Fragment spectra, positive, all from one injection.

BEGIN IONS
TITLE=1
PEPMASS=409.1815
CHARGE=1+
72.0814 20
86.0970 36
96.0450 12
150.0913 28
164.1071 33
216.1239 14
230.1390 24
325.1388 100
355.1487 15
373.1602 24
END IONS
Ion C16H29N2O10+, likely [M+H]+ of C16H28N2O10; structure open. Confidence 0.89. Observed at 0.3 min.
Chance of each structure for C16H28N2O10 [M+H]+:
- 0.35 N-(1-deoxyfructos-1-yl)-isoleucyl-aspartate, CCC(C)C(NCC1(O)OCC(O)C(O)C1O)C(=O)NC(CC(=O)O)C(=O)O
- 0.05 N-(1-deoxyfructos-1-yl)-valyl-glutamate, CC(C)C(NCC1(O)OCC(O)C(O)C1O)C(=O)NC(CCC(=O)O)C(=O)O
- 0.04 CC(C)CC(NCC(=O)C(O)C(O)C(O)CO)C(=O)NC(CC(=O)O)C(=O)O (in silico)
- 0.56 not listed
Annotated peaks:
- m/z 72.0814 C4H10N+
- m/z 86.0970 C5H12N+
- m/z 96.0450 C5H6NO+
- m/z 150.0913 C9H12NO+
- m/z 164.1071 C10H14NO+
- m/z 216.1239 C10H18NO4+ (loss of C6H11NO6)
- m/z 230.1390 C11H20NO4+ (loss of C5H9NO6)
- m/z 325.1388 C15H21N2O6+ (loss of CH8O4)
- m/z 373.1602 C16H25N2O8+ (loss of 2 H2O)

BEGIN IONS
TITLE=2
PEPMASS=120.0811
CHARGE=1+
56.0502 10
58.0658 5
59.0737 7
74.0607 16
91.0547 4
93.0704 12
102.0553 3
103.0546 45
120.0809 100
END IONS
Mass differences fit NH3 to 103.0546, HCN to 93.0704. Small ions: 103.0546 C8H7+, 93.0704 C7H9+, 91.0547 C7H7+. Observed at 0.3 min.

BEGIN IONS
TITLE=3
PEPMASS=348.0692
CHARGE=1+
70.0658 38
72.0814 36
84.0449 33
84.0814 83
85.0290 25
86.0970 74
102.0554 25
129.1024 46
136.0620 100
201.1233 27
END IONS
Tentatively adenosine 5'-monophosphate, Nc1ncnc2c1ncn2C1OC(COP(=O)(O)O)C(O)C1O (C10H14N5O7P, [M+H]+). A better scan would help confirm this. Confidence 0.50. Observed at 0.3 min.
Chance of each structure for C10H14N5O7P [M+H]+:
- 0.50 adenosine 5'-monophosphate, Nc1ncnc2c1ncn2C1OC(COP(=O)(O)O)C(O)C1O
- 0.03 2'-Adenylic acid, Nc1ncnc2c1ncn2C1OC(CO)C(O)C1OP(=O)(O)O
- 0.47 not listed
Annotated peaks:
- m/z 70.0658 C4H8N+
- m/z 72.0814 C4H10N+
- m/z 84.0449 C4H6NO+
- m/z 84.0814 C5H10N+
- m/z 85.0290 C4H5O2+
- m/z 86.0970 C5H12N+
- m/z 102.0554 C4H8NO2+
- m/z 129.1024 C6H13N2O+
- m/z 136.0620 C5H6N5+

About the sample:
Organisms in the study include: Botrytis cinerea, Bacillus subtilis
Acquired on: Q Exactive HF
Preparation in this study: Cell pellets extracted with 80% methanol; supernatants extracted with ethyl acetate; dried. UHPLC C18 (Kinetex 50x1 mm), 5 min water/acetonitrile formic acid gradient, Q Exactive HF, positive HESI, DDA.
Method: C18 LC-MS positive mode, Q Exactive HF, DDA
Dataset: Botrytis-Bacillus - Interaction
Repository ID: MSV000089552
